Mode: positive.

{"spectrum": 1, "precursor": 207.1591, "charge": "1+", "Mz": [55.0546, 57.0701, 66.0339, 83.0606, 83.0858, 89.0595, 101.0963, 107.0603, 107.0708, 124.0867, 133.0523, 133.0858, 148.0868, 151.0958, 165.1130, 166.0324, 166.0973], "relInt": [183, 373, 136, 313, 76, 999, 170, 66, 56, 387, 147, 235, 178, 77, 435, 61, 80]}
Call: Fragments with one fitting formula: 148.0868 C8H10N3+, 133.0858 C6H13O3+, 124.0867 C6H10N3+, 107.0708 C4H11O3+, 107.0603 C6H7N2+, 101.0963 C6H13O+, 89.0595 C4H9O2+, 83.0606 C4H7N2+, 66.0339 C4H4N+, 57.0701 C4H9+. Often a marker: 133.0858 (polyethylene glycol unit), 89.0595 (polyethylene glycol unit); isomers are possible. Formula: undetermined. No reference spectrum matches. Retention time: 6.5 min.

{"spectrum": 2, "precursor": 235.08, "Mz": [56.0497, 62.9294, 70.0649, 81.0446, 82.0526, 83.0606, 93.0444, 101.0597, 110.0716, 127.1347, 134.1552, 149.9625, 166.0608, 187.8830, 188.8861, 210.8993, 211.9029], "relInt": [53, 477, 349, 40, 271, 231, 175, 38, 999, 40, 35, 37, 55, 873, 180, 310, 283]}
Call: Fragments with one fitting formula: 110.0716 C5H8N3+, 93.0444 C5H5N2+, 83.0606 C4H7N2+, 70.0649 C4H8N+, 56.0497 C3H6N+. Often a marker: 110.0716 (histidine immonium), 70.0649 (proline immonium); isomers are possible. Formula: undetermined. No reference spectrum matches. Retention time: 6.4 min.

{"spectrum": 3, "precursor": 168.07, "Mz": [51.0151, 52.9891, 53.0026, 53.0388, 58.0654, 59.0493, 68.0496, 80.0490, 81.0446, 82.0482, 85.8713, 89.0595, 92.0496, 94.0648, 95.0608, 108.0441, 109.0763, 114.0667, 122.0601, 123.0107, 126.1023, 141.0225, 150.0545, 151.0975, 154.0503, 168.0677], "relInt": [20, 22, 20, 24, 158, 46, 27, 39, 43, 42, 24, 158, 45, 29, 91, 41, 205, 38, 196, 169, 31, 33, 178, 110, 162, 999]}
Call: Fragments with one fitting formula: 109.0763 C6H9N2+, 94.0648 C6H8N+, 92.0496 C6H6N+, 89.0595 C4H9O2+, 59.0493 C3H7O+, 58.0654 C3H8N+. Often a marker: 89.0595 (polyethylene glycol unit); isomers are possible. Formula: undetermined. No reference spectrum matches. Retention time: 6.4 min.

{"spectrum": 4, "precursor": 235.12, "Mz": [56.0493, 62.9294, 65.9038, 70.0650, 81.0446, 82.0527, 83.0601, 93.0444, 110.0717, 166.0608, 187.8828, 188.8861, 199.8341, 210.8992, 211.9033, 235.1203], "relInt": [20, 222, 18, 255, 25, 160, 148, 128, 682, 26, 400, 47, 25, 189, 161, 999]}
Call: Fragments with one fitting formula: 110.0717 C5H8N3+, 93.0444 C5H5N2+, 83.0601 C4H7N2+, 70.0650 C4H8N+. Often a marker: 110.0717 (histidine immonium), 70.0650 (proline immonium); isomers are possible. Formula: undetermined. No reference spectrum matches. Retention time: 6.4 min.

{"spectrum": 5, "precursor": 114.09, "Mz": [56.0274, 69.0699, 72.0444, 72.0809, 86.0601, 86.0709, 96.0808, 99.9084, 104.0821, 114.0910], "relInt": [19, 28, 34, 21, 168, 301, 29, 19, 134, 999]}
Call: Fragments with one fitting formula: 96.0808 C6H10N+, 86.0709 C3H8N3+, 86.0601 C4H8NO+, 72.0809 C4H10N+, 72.0444 C3H6NO+, 69.0699 C5H9+. Formula: undetermined. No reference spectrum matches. Retention time: 6.3 min.

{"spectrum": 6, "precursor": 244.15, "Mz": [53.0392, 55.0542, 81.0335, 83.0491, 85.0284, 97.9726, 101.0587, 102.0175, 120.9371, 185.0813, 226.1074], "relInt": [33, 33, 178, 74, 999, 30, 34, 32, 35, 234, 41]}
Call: Formula: undetermined. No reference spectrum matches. Retention time: 6.4 min.

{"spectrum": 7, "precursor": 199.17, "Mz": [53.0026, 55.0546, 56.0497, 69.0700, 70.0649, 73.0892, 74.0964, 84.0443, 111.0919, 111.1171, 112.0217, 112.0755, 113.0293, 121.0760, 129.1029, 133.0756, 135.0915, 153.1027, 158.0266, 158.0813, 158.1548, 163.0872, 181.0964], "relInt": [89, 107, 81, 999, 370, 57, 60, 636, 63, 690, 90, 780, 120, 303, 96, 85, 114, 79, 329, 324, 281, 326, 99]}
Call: Fragments with one fitting formula: 111.1171 C8H15+, 69.0700 C5H9+, 55.0546 C4H7+. Formula: undetermined. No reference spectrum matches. Retention time: 6.4 min.

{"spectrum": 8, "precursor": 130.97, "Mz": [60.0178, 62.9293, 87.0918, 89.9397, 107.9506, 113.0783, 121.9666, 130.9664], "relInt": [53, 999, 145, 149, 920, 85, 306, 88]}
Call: Reads as inorganic or metal-containing ion. Retention time: 6.4 min.

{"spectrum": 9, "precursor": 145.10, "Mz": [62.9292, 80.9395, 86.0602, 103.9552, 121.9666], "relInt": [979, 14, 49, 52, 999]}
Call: Reads as inorganic or metal-containing ion. Retention time: 6.4 min.

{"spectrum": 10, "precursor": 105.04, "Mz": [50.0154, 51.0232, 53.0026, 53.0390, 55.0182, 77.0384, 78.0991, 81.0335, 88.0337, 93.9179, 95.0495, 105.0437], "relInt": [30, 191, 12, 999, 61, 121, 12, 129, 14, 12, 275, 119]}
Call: Formula: undetermined. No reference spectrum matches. Retention time: 6.3 min.

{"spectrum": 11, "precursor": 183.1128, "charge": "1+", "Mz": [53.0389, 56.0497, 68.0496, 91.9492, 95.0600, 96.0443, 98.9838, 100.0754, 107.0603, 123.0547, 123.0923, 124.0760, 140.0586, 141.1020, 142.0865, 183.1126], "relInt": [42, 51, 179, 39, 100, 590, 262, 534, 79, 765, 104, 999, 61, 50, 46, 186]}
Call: Fragments with one fitting formula: 124.0760 C7H10NO+, 123.0923 C7H11N2+, 107.0603 C6H7N2+, 100.0754 C5H10NO+, 96.0443 C5H6NO+, 95.0600 C5H7N2+, 68.0496 C4H6N+, 56.0497 C3H6N+. Formula: undetermined. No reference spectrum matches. Retention time: 6.5 min.

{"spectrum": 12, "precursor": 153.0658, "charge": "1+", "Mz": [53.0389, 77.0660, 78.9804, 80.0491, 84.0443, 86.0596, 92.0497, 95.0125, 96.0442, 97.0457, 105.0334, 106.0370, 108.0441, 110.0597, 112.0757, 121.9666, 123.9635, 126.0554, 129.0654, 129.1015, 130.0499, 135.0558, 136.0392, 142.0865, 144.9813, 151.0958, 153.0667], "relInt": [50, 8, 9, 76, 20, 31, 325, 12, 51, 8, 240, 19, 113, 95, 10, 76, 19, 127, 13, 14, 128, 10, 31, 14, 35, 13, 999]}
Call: Fragments with one fitting formula: 126.0554 C6H8NO2+, 110.0597 C6H8NO+, 108.0441 C6H6NO+, 96.0442 C5H6NO+, 92.0497 C6H6N+, 86.0596 C4H8NO+, 84.0443 C4H6NO+, 80.0491 C5H6N+, 53.0389 C4H5+. Formula: undetermined. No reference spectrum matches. Retention time: 6.4 min.

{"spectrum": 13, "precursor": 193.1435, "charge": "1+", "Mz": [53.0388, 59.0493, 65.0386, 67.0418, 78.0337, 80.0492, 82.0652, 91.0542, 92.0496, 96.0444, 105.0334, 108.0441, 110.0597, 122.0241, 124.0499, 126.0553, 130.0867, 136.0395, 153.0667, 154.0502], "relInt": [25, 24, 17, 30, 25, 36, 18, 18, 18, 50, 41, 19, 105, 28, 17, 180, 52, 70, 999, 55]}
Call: Formula: undetermined. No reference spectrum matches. Retention time: 6.3 min.

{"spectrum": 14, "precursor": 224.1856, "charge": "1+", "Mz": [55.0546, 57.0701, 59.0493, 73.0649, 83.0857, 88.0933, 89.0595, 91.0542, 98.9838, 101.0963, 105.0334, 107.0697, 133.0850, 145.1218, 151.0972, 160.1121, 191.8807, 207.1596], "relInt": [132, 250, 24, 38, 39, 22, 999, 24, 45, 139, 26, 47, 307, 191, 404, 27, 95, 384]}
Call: Formula: undetermined. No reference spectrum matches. Retention time: 6.4 min.

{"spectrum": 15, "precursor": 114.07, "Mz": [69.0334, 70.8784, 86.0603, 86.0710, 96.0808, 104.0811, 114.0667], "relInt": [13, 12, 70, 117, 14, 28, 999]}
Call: Formula: undetermined. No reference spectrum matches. Retention time: 6.4 min.

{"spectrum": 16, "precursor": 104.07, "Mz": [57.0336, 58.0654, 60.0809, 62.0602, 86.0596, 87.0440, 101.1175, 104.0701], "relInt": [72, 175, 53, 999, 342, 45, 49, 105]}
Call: Fragments with one fitting formula: 86.0596 C4H8NO+, 62.0602 C2H8NO+, 60.0809 C3H10N+, 58.0654 C3H8N+, 57.0336 C3H5O+. Formula: undetermined. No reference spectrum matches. Retention time: 6.4 min.

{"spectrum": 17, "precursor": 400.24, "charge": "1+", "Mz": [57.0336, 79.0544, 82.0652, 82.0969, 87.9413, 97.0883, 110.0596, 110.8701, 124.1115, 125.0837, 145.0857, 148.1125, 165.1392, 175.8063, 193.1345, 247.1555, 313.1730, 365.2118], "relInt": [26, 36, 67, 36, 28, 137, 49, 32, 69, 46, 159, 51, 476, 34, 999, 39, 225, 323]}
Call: Fragments with one fitting formula: 165.1392 C10H17N2+, 148.1125 C10H14N+, 145.0857 C7H13O3+, 124.1115 C8H14N+, 82.0652 C5H8N+. Formula: undetermined. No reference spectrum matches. Retention time: 6.4 min.

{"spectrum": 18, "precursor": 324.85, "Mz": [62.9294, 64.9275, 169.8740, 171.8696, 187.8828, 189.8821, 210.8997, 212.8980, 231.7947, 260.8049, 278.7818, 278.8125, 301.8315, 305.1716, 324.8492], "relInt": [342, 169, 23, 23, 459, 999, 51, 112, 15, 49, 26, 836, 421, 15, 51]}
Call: Reads as inorganic or metal-containing ion. Retention time: 6.4 min.

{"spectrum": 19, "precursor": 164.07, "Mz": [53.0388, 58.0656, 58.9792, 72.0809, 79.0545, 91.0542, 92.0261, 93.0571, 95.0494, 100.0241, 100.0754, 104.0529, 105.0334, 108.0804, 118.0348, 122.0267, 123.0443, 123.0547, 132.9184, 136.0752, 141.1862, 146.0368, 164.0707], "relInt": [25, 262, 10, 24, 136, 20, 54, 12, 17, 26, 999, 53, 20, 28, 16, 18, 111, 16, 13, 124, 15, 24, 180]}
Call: Fragments with one fitting formula: 123.0443 C7H7O2+, 100.0754 C5H10NO+, 79.0545 C6H7+, 58.0656 C3H8N+. Formula: undetermined. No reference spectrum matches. Retention time: 6.3 min.

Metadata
Organism: Homo sapiens
Mass spectrometer: Q Exactive
Run details: method: pHILIC, Q Exactive, positive mode MS/MS; clinical group: resistant hypertension patients; material: urine; extract: chloroform/methanol/water (1:3:1); smoking: ExSmoker
Title: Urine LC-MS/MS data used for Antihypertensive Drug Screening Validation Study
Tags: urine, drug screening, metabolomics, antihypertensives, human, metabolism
